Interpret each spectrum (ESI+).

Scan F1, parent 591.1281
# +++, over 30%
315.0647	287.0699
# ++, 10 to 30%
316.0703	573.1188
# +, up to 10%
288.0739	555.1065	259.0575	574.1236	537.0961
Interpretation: Tentative composition C34H23O10+. Confidence 0.74. Retention 5.5 min.
Peak formulas, by exact mass: 573.1188 C34H21O9+ (loss of H2O); 555.1065 C34H19O8+ (loss of 2 H2O); 315.0647 C20H11O4+; 287.0699 C19H11O3+

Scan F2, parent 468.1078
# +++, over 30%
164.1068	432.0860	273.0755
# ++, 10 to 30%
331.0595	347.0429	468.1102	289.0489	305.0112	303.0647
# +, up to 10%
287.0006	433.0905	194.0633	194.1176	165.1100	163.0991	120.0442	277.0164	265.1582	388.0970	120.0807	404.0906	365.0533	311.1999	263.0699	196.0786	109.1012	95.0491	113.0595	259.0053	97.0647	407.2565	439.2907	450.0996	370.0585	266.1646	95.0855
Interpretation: Tentative composition C27H18NO7+. A better scan would help confirm this. Retention 5.5 min.

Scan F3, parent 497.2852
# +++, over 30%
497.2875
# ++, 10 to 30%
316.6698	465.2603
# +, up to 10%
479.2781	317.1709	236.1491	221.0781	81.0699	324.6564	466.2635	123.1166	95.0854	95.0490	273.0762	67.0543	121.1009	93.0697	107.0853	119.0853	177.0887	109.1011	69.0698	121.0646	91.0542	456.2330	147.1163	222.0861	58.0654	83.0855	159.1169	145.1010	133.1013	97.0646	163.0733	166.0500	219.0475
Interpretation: Tentative composition C28H42NaO6+. A better scan would help confirm this. Retention 5.5 min.

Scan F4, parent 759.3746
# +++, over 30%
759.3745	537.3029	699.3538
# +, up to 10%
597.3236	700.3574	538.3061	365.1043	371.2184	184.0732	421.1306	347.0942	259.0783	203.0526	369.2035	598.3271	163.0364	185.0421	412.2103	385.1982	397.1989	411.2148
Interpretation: Mass differences fit C2H4O2 to 699.3538, C6H10O5 to 597.3236. No confident formula. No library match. Retention 5.5 min.

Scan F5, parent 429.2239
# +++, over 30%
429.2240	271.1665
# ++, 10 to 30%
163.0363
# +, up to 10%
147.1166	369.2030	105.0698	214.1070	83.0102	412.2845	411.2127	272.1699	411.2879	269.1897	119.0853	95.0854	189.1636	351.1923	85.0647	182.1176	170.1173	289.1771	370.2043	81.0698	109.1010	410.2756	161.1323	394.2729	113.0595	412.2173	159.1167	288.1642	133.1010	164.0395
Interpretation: C23H34NaO6+; most likely C23H34O6 as [M+Na]+. No structure assigned. Confidence 0.81. Retention 5.5 min.
Peak formulas, by exact mass: 429.2240 C23H34NaO6+ (precursor); 411.2127 C23H32NaO5+ (loss of H2O); 369.2030 C21H30NaO4+ (loss of C2H4O2); 271.1665 C16H24NaO2+; 269.1897 C19H25O+; 163.0363 C7H8NaO3+; 147.1166 C11H15+; 119.0853 C9H11+; 105.0698 C8H9+; 95.0854 C7H11+; 83.0102 C2H4NaO2+

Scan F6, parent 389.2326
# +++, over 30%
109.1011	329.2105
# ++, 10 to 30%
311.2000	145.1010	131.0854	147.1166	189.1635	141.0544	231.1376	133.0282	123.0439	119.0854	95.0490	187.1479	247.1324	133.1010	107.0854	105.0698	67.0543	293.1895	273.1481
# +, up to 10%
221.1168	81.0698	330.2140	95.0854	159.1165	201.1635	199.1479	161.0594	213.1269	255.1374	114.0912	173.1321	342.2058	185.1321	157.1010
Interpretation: C23H33O5+; most likely C23H32O5 as [M+H]+. No structure assigned. Likely class: Prenol lipids. Confidence 0.88. Retention 5.5 min.
Ranked candidates for C23H32O5 [M+H]+: Tricycloalternarene b, CC(=O)OCC(C)=CCCC(C)C1=CCC2(C)OC3=C(CC12)C(=O)C(O)CC3, p=11%; CC(=O)OC(C)(C)C=CCC(C)C1=CCC2(C)OC3=C(CC12)C(=O)C(O)CC3 (in silico), p=4%; CC(=O)OCC(C)=CCCC(C)C1=CCC2(C)OC3=C(CC12)C(=O)CCC3O (in silico), p=4%; other, p=81%
Peak formulas, by exact mass: 329.2105 C21H29O3+ (loss of C2H4O2); 311.2000 C21H27O2+ (loss of C2H6O3); 293.1895 C21H25O+ (loss of C2H8O4); 273.1481 C17H21O3+; 255.1374 C17H19O2+; 247.1324 C15H19O3+; 231.1376 C15H19O2+; 221.1168 C13H17O3+; 213.1269 C15H17O+; 201.1635 C15H21+; 199.1479 C15H19+; 189.1635 C14H21+; 187.1479 C14H19+; 185.1321 C14H17+; 173.1321 C13H17+; 161.0594 C10H9O2+; 159.1165 C12H15+; 157.1010 C12H13+; 147.1166 C11H15+; 145.1010 C11H13+; 141.0544 C7H9O3+; 133.1010 C10H13+; 133.0282 C8H5O2+; 131.0854 C10H11+; 123.0439 C7H7O2+; 119.0854 C9H11+; 109.1011 C8H13+; 107.0854 C8H11+; 105.0698 C8H9+; 95.0854 C7H11+; 95.0490 C6H7O+; 81.0698 C6H9+; 67.0543 C5H7+

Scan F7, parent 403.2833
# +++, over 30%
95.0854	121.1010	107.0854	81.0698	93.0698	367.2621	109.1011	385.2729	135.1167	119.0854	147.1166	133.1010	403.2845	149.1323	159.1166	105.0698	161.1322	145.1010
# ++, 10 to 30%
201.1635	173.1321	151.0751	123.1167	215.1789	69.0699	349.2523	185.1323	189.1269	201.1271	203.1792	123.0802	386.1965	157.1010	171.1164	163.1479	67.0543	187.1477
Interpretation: [M+H]+ of C25H38O4; best candidate, uncertain: terpestacin, CC1=CCC2(C)C(=O)C(O)=C(C(C)CO)C2CC=C(C)C(O)CCC(C)=CCC1. Confidence 0.51. Retention 5.6 min.
Ranked candidates for C25H38O4 [M+H]+: terpestacin, CC1=CCC2(C)C(=O)C(O)=C(C(C)CO)C2CC=C(C)C(O)CCC(C)=CCC1, p=51%; other, p=49%
Peak formulas, by exact mass: 403.2845 C25H39O4+ (precursor); 385.2729 C25H37O3+ (loss of H2O); 367.2621 C25H35O2+ (loss of 2 H2O); 349.2523 C25H33O+ (loss of 3 H2O); 215.1789 C16H23+; 203.1792 C15H23+; 201.1635 C15H21+; 201.1271 C14H17O+; 189.1269 C13H17O+; 187.1477 C14H19+; 185.1323 C14H17+; 173.1321 C13H17+; 171.1164 C13H15+; 163.1479 C12H19+; 161.1322 C12H17+; 159.1166 C12H15+; 157.1010 C12H13+; 151.0751 C9H11O2+; 149.1323 C11H17+; 147.1166 C11H15+; 145.1010 C11H13+; 135.1167 C10H15+; 133.1010 C10H13+; 123.1167 C9H15+; 123.0802 C8H11O+; 119.0854 C9H11+; 109.1011 C8H13+; 107.0854 C8H11+; 105.0698 C8H9+; 95.0854 C7H11+; 93.0698 C7H9+; 81.0698 C6H9+; 69.0699 C5H9+; 67.0543 C5H7+

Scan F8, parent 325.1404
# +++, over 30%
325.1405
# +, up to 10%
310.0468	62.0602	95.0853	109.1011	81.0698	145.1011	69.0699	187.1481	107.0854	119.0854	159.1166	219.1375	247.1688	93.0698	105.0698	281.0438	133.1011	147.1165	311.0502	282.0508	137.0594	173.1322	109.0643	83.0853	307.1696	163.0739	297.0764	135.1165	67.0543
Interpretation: C18H22NaO4+; most likely C18H22O4 as [M+Na]+. No structure assigned. Another ion of the same compound would help confirm this. Confidence 0.88. Retention 5.6 min.
Peak formulas, by exact mass: 325.1405 C18H22NaO4+ (precursor); 219.1375 C14H19O2+; 187.1481 C14H19+; 173.1322 C13H17+; 159.1166 C12H15+; 147.1165 C11H15+; 145.1011 C11H13+; 137.0594 C8H9O2+; 135.1165 C10H15+; 133.1011 C10H13+; 119.0854 C9H11+; 109.1011 C8H13+; 109.0643 C7H9O+; 107.0854 C8H11+; 105.0698 C8H9+; 95.0853 C7H11+; 93.0698 C7H9+; 83.0853 C6H11+; 81.0698 C6H9+; 69.0699 C5H9+; 67.0543 C5H7+

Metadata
Organism: Alternaria
Acquired on: Q Exactive
Study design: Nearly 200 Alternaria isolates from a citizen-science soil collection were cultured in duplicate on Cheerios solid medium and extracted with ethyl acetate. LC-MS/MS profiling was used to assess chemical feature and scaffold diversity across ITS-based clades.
Extract: ethyl acetate
Method: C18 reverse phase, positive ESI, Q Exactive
Time: 3 weeks
Material: fungal culture extract
Dataset: Chemical and Genetic Fungal Diversity
